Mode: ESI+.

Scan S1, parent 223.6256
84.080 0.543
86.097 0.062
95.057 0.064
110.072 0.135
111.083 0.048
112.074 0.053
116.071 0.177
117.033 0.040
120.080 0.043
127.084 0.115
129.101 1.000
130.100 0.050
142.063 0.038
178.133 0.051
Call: Formula: undetermined. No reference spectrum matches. RT = 0.5 min

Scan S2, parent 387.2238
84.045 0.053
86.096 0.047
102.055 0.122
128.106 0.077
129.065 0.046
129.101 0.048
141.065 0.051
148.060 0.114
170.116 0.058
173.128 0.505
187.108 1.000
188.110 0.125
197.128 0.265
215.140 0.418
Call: Likely formula C17H30N4O6 ([M+H]+, ion C17H31N4O6+). A better scan would help confirm this. (p = 0.92). RT = 0.6 min.
Structure candidates for C17H30N4O6 [M+H]+, most likely first: CCC(C)C(NC(=O)C(N)CO)C(=O)N1CCCC1C(=O)NC(C)C(=O)O (in silico) (7%); CC(C)CC(NC(=O)C(N)CO)C(=O)N1CCCC1C(=O)NC(C)C(=O)O (in silico) (7%); CC(NC(=O)C1CCCN1C(=O)C(NC(=O)C(N)C(C)O)C(C)C)C(=O)O (in silico) (3%); not listed (83%)

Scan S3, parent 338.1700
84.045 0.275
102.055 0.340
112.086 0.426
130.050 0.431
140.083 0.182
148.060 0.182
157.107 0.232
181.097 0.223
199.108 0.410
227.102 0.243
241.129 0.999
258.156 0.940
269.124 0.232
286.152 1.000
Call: Low-mass fragments fit 130.050 C5H8NO3+, 102.055 C4H8NO2+, 84.045 C4H6NO+. Candidate ion formulas, none certain: C16H24N3O5+ (score 0.21, explains 88%). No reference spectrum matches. RT = 0.7 min

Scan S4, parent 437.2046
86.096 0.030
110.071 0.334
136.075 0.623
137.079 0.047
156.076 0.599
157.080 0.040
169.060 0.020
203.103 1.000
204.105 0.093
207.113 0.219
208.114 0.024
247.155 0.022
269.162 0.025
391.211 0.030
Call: Likely formula C20H28N4O7 ([M+H]+, ion C20H29N4O7+). A better scan would help confirm this. (p = 0.85). RT = 0.7 min.
Structure candidates for C20H28N4O7 [M+H]+, most likely first: CC(N)C(=O)NC(Cc1ccc(O)cc1)C(=O)N1CCCC1C(=O)NC(CO)C(=O)O (in silico) (17%); not listed (83%)

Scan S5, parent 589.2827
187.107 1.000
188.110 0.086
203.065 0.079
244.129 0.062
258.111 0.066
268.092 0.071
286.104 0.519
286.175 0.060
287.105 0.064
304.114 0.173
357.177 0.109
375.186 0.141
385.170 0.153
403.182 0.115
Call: Ion formula probably C24H41N6O11+. (p = 0.55). RT = 0.9 min

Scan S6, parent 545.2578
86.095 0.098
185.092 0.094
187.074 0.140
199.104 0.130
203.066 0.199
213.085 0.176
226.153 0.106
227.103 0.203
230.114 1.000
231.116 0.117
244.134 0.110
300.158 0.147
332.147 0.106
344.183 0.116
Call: Low-mass fragments fit 86.095 C5H12N+. Formula: undetermined. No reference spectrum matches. RT = 1.3 min

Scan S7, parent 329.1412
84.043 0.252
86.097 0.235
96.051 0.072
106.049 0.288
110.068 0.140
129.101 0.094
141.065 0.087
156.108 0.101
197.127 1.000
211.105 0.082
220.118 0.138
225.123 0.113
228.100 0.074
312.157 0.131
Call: Low-mass fragments fit 106.049 C3H8NO3+, 86.097 C5H12N+. Formula: undetermined. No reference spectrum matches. RT = 1.5 min

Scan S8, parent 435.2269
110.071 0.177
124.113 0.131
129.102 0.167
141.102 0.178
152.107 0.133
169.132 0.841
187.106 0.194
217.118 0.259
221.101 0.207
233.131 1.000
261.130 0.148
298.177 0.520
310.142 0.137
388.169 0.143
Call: Low-mass fragments fit 152.107 C9H14NO+, 124.113 C8H14N+. Formula: undetermined. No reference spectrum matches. RT = 2.8 min

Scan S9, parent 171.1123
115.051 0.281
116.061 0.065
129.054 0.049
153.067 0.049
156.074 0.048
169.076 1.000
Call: Ion formula probably C8H15N2O2+. Much of the strong signal is not assigned to this ion. RT = 3.0 min

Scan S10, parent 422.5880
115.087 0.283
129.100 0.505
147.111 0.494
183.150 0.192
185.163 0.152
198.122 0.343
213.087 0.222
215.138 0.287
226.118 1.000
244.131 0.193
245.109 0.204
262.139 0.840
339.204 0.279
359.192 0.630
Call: Low-mass fragments fit 147.111 C6H15N2O2+, 115.087 C5H11N2O+. Formula: undetermined. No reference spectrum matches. RT = 3.7 min

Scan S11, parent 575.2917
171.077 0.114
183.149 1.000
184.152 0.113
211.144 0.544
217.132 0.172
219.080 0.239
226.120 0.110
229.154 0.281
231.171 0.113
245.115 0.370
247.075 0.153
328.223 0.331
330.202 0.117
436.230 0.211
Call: Ion formula probably C25H44N5O8S+. What was isolated is the M+1 isotope of that ion. (p = 0.59). RT = 3.9 min

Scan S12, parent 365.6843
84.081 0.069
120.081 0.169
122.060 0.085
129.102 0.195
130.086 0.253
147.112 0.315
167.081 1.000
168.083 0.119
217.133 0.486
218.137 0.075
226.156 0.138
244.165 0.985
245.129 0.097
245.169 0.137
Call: Low-mass fragments fit 120.081 C8H10N+, 84.081 C5H10N+. Formula: undetermined. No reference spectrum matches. RT = 4.0 min

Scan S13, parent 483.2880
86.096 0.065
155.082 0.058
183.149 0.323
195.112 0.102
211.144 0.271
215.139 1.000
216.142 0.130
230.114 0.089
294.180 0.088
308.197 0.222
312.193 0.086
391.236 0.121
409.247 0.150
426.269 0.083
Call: Low-mass fragments fit 86.096 C5H12N+. Candidate ion formulas, none certain: C25H43N2O5S+ (score 0.12, explains 96%). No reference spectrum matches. RT = 4.1 min

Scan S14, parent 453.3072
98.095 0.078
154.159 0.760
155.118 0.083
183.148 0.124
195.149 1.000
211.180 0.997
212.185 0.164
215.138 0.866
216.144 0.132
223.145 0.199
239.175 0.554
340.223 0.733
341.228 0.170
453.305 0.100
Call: Likely formula C23H40N4O5 ([M+H]+, ion C23H41N4O5+). (p = 0.76). RT = 4.2 min

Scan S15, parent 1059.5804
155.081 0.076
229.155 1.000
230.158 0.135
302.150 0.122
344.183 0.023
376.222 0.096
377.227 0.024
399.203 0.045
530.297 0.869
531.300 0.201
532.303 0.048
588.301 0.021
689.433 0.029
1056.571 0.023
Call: Assigned ions: 229.155 C11H21N2O3+, 155.081 C7H11N2O2+. Ion formula C54H79N10O12+; adduct and structure open. RT = 4.4 min

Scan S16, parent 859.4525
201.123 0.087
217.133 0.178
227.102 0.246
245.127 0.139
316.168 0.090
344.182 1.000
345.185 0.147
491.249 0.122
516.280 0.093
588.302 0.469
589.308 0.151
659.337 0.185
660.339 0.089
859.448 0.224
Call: Likely formula C41H62N8O12 ([M+H]+, ion C41H63N8O12+). (p = 0.83). RT = 4.4 min

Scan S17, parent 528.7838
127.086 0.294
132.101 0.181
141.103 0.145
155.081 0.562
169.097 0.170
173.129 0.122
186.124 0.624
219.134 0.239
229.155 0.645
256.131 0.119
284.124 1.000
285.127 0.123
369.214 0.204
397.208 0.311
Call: Low-mass fragments fit 141.103 C7H13N2O+. Formula: undetermined. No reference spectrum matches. RT = 4.5 min

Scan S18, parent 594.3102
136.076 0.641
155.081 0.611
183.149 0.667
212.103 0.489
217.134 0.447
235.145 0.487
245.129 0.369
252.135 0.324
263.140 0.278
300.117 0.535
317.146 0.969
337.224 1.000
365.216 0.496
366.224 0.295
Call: Low-mass fragments fit 136.076 C8H10NO+. Formula: undetermined. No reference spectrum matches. RT = 4.6 min

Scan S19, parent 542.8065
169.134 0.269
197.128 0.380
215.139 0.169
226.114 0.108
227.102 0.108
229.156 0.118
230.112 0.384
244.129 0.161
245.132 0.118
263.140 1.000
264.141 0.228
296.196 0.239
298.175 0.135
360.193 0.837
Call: Low-mass fragments fit 169.134 C9H17N2O+. Formula: undetermined. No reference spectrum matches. RT = 4.8 min

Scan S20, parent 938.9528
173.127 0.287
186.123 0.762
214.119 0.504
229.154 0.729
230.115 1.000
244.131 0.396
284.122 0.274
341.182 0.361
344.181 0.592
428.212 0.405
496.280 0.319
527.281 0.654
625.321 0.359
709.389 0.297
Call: Formula: undetermined. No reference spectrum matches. RT = 4.8 min

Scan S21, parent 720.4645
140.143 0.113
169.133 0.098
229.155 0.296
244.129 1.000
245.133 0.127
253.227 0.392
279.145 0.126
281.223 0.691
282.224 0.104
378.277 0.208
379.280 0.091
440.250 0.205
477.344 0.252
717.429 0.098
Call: Low-mass fragments fit 140.143 C9H18N+. Formula: undetermined. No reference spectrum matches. RT = 5.1 min

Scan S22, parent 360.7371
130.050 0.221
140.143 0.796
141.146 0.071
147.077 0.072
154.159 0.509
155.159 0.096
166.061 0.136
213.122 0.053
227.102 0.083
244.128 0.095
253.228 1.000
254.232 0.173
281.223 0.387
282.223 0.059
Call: Low-mass fragments fit 154.159 C10H20N+, 140.143 C9H18N+. Formula: undetermined. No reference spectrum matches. RT = 5.1 min

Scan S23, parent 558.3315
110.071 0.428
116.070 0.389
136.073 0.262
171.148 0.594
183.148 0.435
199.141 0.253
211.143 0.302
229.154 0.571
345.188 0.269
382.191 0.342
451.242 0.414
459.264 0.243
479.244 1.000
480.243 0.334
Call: Low-mass fragments fit 116.070 C5H10NO2+. Formula: undetermined. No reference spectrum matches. RT = 5.2 min

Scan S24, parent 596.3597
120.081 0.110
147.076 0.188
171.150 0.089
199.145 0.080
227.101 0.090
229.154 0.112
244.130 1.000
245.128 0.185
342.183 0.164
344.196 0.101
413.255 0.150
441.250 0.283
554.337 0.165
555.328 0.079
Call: Low-mass fragments fit 120.081 C8H10N+. Formula: undetermined. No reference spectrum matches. RT = 5.3 min

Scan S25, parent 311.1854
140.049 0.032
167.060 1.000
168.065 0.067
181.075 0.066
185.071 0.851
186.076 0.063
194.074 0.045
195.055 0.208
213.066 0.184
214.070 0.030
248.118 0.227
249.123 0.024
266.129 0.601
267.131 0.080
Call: Candidate ion formulas, none certain: C18H23N4O+ (score 0.81, explains 72%). Top candidate: [M+H]+ of C18H22N4O. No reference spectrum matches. RT = 6.1 min

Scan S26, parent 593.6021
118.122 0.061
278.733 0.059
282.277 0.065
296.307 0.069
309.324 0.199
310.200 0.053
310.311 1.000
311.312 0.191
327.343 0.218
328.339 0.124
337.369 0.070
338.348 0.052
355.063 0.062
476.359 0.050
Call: Tentatively CCCCCCCCCCCCCCCCCC(=O)NCCNC(=O)CCCCCCCCCCCCCCCCC or a related isomer (C38H76N2O2, [M+H]+). A better scan would help confirm this. (p = 0.57). RT = 6.7 min.
Structure candidates for C38H76N2O2 [M+H]+, most likely first: CCCCCCCCCCCCCCCCCC(=O)NCCNC(=O)CCCCCCCCCCCCCCCCC (57%); not listed (43%)

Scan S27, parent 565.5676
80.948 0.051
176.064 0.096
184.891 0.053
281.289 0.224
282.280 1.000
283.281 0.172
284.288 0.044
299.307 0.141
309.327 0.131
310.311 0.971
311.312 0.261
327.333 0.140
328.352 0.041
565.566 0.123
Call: Ion formula C36H73N2O2+; adduct and structure open. A better scan would help confirm this. RT = 7.0 min

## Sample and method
Organism or sample type: Staphylococcus aureus
MS platform: impact
This injection: time: 3.5 h; medium: CA-MHB; strain: TCH1516; method: positive polarity, MS2
Data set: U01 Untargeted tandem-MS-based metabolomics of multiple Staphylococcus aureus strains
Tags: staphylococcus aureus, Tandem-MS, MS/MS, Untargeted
